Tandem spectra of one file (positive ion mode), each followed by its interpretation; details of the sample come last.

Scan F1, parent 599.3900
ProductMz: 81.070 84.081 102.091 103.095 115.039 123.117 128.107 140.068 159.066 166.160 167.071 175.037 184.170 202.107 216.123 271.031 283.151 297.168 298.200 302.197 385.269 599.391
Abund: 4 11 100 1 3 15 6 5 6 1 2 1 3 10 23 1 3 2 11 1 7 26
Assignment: Small ions: 123.117 C9H15+, 84.081 C5H10N+. Tentative formulas, best first: C31H55N2O9+, score 0.20. tR 132 s.

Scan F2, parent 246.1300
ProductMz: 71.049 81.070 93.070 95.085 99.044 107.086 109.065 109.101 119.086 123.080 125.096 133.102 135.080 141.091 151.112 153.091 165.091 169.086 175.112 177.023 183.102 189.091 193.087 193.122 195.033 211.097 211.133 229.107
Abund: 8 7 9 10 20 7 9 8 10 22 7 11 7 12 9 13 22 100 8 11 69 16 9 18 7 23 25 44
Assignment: Small ions: 119.086 C9H11+, 109.101 C8H13+, 107.086 C8H11+, 95.085 C7H11+, 93.070 C7H9+, 81.070 C6H9+. tR 132 s.

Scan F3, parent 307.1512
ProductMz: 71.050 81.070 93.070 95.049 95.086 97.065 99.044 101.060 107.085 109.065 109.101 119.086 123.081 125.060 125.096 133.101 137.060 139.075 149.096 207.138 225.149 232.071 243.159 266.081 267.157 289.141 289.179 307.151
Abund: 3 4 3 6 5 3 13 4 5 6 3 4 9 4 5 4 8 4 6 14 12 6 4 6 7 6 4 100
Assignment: Likely formula C15H24O5 ([M+Na]+, ion C15H24NaO5+). This scan alone may not settle the call. Estimated probability 0.84. tR 132 s.
Ranked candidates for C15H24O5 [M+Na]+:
0.08 Dihydroartemisinin, CC1CCC2C(C)C(O)OC3OC4(C)CCC1C32OO4
0.04 CC(C=O)C1CCC(C)C2CCC(C)(O)OOC12C=O
0.88 other
Peaks:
71.050 = C4H7O+
81.070 = C6H9+
93.070 = C7H9+
95.049 = C6H7O+
95.086 = C7H11+
97.065 = C6H9O+
99.044 = C5H7O2+
101.060 = C5H9O2+
107.085 = C8H11+
109.065 = C7H9O+ (loss of C8H15NaO4)
109.101 = C8H13+ (loss of C7H11NaO5)
119.086 = C9H11+ (loss of C6H13NaO5)
125.060 = C7H9O2+ (loss of C8H15NaO3)
137.060 = C8H9O2+ (loss of C7H15NaO3)
139.075 = C8H11O2+ (loss of C7H13NaO3)
149.096 = C10H13O+ (loss of C5H11NaO4)
207.138 = C13H19O2+ (loss of C2H5NaO3)
225.149 = C13H21O3+ (loss of C2H3NaO2)
243.159 = C13H23O4+ (loss of C2HNaO)
289.141 = C15H22NaO4+ (loss of H2O)
307.151 = C15H24NaO5+ (precursor)

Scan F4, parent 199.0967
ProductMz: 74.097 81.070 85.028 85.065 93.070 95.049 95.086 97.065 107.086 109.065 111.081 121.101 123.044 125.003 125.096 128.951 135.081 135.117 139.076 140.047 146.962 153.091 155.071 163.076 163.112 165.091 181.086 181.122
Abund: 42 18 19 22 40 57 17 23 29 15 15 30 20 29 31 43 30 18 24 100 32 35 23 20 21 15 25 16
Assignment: Likely formula C10H14O4 ([M+H]+, ion C10H15O4+). This scan alone may not settle the call. Estimated probability 0.78. tR 132 s.
Peaks:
81.070 = C6H9+ (loss of C4H6O4)
85.028 = C4H5O2+ (loss of C6H10O2)
85.065 = C5H9O+ (loss of C5H6O3)
93.070 = C7H9+ (loss of C3H6O4)
95.049 = C6H7O+ (loss of C4H8O3)
95.086 = C7H11+ (loss of C3H4O4)
97.065 = C6H9O+ (loss of C4H6O3)
107.086 = C8H11+ (loss of C2H4O4)
109.065 = C7H9O+ (loss of C3H6O3)
111.081 = C7H11O+ (loss of C3H4O3)
123.044 = C7H7O2+ (loss of C3H8O2)
135.081 = C9H11O+ (loss of CH2O2 + H2O)
139.076 = C8H11O2+ (loss of C2H4O2)
140.047 = C7H8O3+•
153.091 = C9H13O2+ (loss of CH2O2)
155.071 = C8H11O3+ (loss of C2H4O)
163.076 = C10H11O2+ (loss of 2 H2O)
181.086 = C10H13O3+ (loss of H2O)

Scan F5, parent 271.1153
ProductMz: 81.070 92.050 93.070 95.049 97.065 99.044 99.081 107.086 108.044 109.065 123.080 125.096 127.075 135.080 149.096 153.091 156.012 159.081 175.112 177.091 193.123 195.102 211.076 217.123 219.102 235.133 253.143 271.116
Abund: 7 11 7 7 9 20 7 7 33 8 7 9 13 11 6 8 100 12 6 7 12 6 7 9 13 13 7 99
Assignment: Ion formula C11H20NaO6+; adduct and structure open. Another ion of the same compound would help confirm this. Much of the strong signal is not assigned to this ion. tR 135 s.

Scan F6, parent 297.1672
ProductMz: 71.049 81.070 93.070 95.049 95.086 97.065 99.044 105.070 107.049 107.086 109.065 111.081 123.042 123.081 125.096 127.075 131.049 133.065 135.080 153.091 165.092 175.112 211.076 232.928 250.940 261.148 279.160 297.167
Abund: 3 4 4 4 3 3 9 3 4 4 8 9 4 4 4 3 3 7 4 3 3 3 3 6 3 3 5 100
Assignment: Ion formula probably C14H26NaO5+. Another ion of the same compound would help confirm this. Estimated probability 0.74. tR 136 s.
Peaks:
71.049 = C4H7O+
81.070 = C6H9+
93.070 = C7H9+
95.049 = C6H7O+
95.086 = C7H11+
97.065 = C6H9O+
99.044 = C5H7O2+ (loss of C9H19NaO3)
105.070 = C8H9+ (loss of C6H17NaO5)
107.049 = C7H7O+ (loss of C7H19NaO4)
107.086 = C8H11+ (loss of C6H15NaO5)
109.065 = C7H9O+ (loss of C7H17NaO4)
111.081 = C7H11O+ (loss of C7H15NaO4)
123.042 = C5H8NaO2+ (loss of C9H18O3)
127.075 = C7H11O2+ (loss of C7H15NaO3)
131.049 = C9H7O+ (loss of C5H19NaO4)
133.065 = C9H9O+ (loss of C5H17NaO4)
135.080 = C9H11O+ (loss of C5H15NaO4)
153.091 = C9H13O2+ (loss of C5H13NaO3)
175.112 = C12H15O+ (loss of C2H11NaO4)
297.167 = C14H26NaO5+ (precursor)

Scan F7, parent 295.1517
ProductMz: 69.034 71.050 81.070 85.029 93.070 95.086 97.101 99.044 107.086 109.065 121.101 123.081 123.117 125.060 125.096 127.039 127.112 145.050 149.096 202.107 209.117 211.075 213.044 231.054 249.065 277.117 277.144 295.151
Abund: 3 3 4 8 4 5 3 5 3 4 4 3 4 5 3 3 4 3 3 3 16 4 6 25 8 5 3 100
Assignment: Likely formula C14H24O5 ([M+Na]+, ion C14H24NaO5+). This scan alone may not settle the call. Estimated probability 0.75. tR 136 s.
Peaks:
69.034 = C4H5O+
71.050 = C4H7O+
81.070 = C6H9+
85.029 = C4H5O2+
93.070 = C7H9+
95.086 = C7H11+
97.101 = C7H13+ (loss of C7H11NaO5)
99.044 = C5H7O2+ (loss of C9H17NaO3)
107.086 = C8H11+ (loss of C6H13NaO5)
109.065 = C7H9O+ (loss of C7H15NaO4)
123.117 = C9H15+ (loss of C5H9NaO5)
125.060 = C7H9O2+ (loss of C7H15NaO3)
127.039 = C6H7O3+ (loss of C8H17NaO2)
127.112 = C8H15O+ (loss of C6H9NaO4)
145.050 = C6H9O4+ (loss of C8H15NaO)
149.096 = C10H13O+ (loss of C4H11NaO4)
209.117 = C12H17O3+ (loss of C2H7NaO2)
295.151 = C14H24NaO5+ (precursor)

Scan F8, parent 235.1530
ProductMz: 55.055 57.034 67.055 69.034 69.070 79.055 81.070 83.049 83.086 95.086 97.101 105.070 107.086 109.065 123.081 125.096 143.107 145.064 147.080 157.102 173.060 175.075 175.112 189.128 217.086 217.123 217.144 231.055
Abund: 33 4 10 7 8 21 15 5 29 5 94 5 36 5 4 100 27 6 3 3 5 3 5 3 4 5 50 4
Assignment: A weak lead: MG 8:0;O, C11H22O5, [M+H]+. Estimated probability 0.76. tR 137 s.
Peaks:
55.055 = C4H7+ (loss of C7H16O5)
67.055 = C5H7+ (loss of C6H16O5)
69.034 = C4H5O+ (loss of C7H18O4)
69.070 = C5H9+ (loss of C6H14O5)
79.055 = C6H7+ (loss of C5H16O5)
81.070 = C6H9+ (loss of C5H14O5)
83.049 = C5H7O+ (loss of C6H16O4)
83.086 = C6H11+ (loss of C5H12O5)
95.086 = C7H11+ (loss of C4H12O5)
97.101 = C7H13+ (loss of C4H10O5)
105.070 = C8H9+ (loss of C3H14O5)
107.086 = C8H11+ (loss of C3H12O5)
109.065 = C7H9O+ (loss of C4H14O4)
143.107 = C8H15O2+ (loss of C3H8O3)
217.144 = C11H21O4+ (loss of H2O)

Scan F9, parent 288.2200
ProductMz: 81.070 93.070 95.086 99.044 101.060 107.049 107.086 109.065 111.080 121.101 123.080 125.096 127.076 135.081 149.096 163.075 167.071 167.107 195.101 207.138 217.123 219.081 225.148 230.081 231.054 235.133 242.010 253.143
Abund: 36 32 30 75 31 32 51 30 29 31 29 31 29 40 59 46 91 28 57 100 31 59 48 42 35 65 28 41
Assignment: Small ions: 95.086 C7H11+, 81.070 C6H9+. tR 138 s.

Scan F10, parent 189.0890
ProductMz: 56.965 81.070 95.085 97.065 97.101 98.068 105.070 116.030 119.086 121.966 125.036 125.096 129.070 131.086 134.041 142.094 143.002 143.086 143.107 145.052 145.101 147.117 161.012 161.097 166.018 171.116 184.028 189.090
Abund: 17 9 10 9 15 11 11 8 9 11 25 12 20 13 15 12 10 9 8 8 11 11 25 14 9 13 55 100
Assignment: Ion formula probably C10H14NaO2+. tR 138 s.

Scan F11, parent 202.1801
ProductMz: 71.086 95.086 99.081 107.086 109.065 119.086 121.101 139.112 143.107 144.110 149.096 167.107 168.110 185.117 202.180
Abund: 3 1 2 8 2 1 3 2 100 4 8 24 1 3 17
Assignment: [M]+ of C11H24NO2, probably Hexanoylcholine, CCCCCC(=O)OCC[N+](C)(C)C. Likely class: Organonitrogen compounds. Estimated probability 0.72. tR 139 s.
Ranked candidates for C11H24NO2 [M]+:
0.72 Hexanoylcholine, CCCCCC(=O)OCC[N+](C)(C)C
0.28 other
Peaks:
107.086 = C8H11+ (loss of C3H13NO2)
143.107 = C8H15O2+ (piece *CCOC(=O)CCCCC)
202.180 = C11H24NO2+ (precursor)

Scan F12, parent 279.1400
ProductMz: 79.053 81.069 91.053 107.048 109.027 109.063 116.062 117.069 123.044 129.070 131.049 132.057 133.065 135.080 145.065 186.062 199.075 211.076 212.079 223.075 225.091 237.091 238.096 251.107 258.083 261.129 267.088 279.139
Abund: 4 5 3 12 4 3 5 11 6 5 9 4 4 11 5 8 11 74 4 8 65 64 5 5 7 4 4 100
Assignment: Likely formula C19H18O2 ([M+H]+, ion C19H19O2+). Estimated probability 0.89. tR 140 s.
Ranked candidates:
0.30 Oc1ccc2cc1Oc1ccc(cc1)CCC=CC=CC2 as [M+H]+
0.05 Oc1ccc2cc1Oc1ccc(cc1)CCC=CC(O)CC2 as [M+H-H2O]+
0.65 other
Peaks:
123.044 = C7H7O2+ (loss of C12H12)
129.070 = C10H9+ (loss of C9H10O2)
131.049 = C9H7O+ (loss of C10H12O)
133.065 = C9H9O+ (loss of C10H10O)
135.080 = C9H11O+ (loss of C10H8O)
145.065 = C10H9O+ (loss of C9H10O)
199.075 = C13H11O2+ (loss of C6H8)
211.076 = C14H11O2+ (loss of C5H8)
223.075 = C15H11O2+ (loss of C4H8)
225.091 = C15H13O2+ (loss of C4H6)
237.091 = C16H13O2+ (loss of C3H6)
251.107 = C17H15O2+ (loss of C2H4)
261.129 = C19H17O+ (loss of H2O)
279.139 = C19H19O2+ (precursor)

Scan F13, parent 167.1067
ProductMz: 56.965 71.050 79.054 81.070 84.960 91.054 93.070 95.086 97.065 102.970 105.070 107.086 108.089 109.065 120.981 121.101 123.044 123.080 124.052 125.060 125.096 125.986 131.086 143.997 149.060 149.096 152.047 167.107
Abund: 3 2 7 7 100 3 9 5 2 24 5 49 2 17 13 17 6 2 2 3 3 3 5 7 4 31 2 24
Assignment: Ion formula C10H15O2+; adduct and structure open. May be an in-source fragment. tR 140 s.

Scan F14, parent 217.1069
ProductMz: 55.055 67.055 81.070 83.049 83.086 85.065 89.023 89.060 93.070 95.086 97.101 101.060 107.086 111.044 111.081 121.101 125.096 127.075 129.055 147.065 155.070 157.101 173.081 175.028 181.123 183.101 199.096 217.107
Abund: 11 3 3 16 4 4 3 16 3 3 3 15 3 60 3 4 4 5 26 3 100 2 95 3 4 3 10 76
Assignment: [M+H]+ of C10H16O5; best candidate, uncertain: Lactone G (AA-DEG), O=C1CCCCC(=O)OCCOCCO1. Estimated probability 0.61. tR 141 s.
Ranked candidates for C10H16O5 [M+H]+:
0.61 Lactone G (AA-DEG), O=C1CCCCC(=O)OCCOCCO1
0.39 other
Peaks:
55.055 = C4H7+ (loss of C6H10O5)
83.049 = C5H7O+ (loss of C5H10O4)
83.086 = C6H11+ (loss of C4H6O5)
89.060 = C4H9O2+ (loss of C6H8O3)
101.060 = C5H9O2+ (loss of C5H8O3)
111.044 = C6H7O2+ (loss of C4H10O3)
127.075 = C7H11O2+ (loss of C3H6O3)
129.055 = C6H9O3+ (loss of C4H8O2)
155.070 = C8H11O3+ (loss of C2H6O2)
173.081 = C8H13O4+ (loss of C2H4O)
199.096 = C10H15O4+ (loss of H2O)
217.107 = C10H17O5+ (precursor)

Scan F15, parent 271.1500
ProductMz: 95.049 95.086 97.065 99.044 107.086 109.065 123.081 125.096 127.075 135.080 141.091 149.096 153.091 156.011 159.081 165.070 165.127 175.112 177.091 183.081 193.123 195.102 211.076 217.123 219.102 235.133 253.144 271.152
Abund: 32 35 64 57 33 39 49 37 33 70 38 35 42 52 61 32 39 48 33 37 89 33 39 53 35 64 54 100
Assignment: Small ions: 107.086 C8H11+, 95.086 C7H11+. tR 142 s.

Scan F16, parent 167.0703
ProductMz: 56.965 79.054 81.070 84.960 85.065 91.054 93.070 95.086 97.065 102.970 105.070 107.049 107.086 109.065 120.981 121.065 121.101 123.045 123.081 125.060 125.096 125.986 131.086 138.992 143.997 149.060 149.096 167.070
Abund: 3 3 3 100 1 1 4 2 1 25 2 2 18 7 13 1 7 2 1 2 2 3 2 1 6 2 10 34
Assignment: Likely formula C9H10O3 ([M+H]+, ion C9H11O3+). Much of the strong signal is not assigned to this ion. tR 142 s.

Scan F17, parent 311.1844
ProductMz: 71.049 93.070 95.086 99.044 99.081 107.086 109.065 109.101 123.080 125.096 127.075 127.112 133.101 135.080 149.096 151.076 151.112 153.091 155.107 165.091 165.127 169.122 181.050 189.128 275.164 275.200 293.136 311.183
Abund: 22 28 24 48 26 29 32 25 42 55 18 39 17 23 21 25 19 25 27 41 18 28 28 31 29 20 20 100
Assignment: Mass differences fit 2 H2O to 275.164, C6H10O4 to 165.127. Tentative formulas, best first: C17H27O5+, score 0.89. Under C17H27O5+: main product ions: 275.164 C17H23O3+, 189.128 C13H17O+, 181.050 C9H9O4+, 169.122 C10H17O2+, 165.127 C11H17O+, 165.091 C10H13O2+, 155.107 C9H15O2+, 153.091 C9H13O2+, 151.112 C10H15O+, 151.076 C9H11O2+, 149.096 C10H13O+, 135.080 C9H11O+, 127.112 C8H15O+, 127.075 C7H11O2+, 109.101 C8H13+, 109.065 C7H9O+, 107.086 C8H11+, 99.081 C6H11O+, 99.044 C5H7O2+, 95.086 C7H11+, 93.070 C7H9+, 71.049 C4H7O+. tR 142 s.

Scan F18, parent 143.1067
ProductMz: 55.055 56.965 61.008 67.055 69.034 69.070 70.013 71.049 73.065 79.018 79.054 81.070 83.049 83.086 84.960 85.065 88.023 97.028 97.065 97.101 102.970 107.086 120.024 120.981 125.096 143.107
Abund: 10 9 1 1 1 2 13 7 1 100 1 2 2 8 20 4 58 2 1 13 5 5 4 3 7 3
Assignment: Likely formula C8H14O2 ([M+H]+, ion C8H15O2+). Much of the strong signal is not assigned to this ion. tR 143 s.

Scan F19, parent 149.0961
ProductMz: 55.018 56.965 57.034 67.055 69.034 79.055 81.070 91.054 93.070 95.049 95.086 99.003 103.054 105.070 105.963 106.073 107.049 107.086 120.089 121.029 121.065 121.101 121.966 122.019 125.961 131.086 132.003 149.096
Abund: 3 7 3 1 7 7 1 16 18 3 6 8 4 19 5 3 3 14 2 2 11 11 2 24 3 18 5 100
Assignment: Ion formula C10H13O+; adduct and structure open. Estimated probability 1.00. tR 143 s.
Peaks:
55.018 = C3H3O+ (loss of C7H10)
57.034 = C3H5O+ (loss of C7H8)
67.055 = C5H7+ (loss of C5H6O)
69.034 = C4H5O+ (loss of C6H8)
79.055 = C6H7+ (loss of C4H6O)
81.070 = C6H9+ (loss of C4H4O)
91.054 = C7H7+ (loss of C3H6O)
93.070 = C7H9+ (loss of C3H4O)
95.049 = C6H7O+ (loss of C4H6)
95.086 = C7H11+ (loss of C3H2O)
103.054 = C8H7+ (loss of C2H6O)
105.070 = C8H9+ (loss of C2H4O)
107.049 = C7H7O+ (loss of C3H6)
107.086 = C8H11+ (loss of C2H2O)
121.065 = C8H9O+ (loss of C2H4)
131.086 = C10H11+ (loss of H2O)
149.096 = C10H13O+ (precursor)

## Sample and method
Source: Homo sapiens
MS platform: Q Exactive
Sample: material: nasal cavity; clinical group: healthy; method: C18 positive ESI, Q Exactive; extract: ethanol-water (9:1)
Dataset: Amerindians UrbanizationGradient
Tags: feces, urine, skin, urban
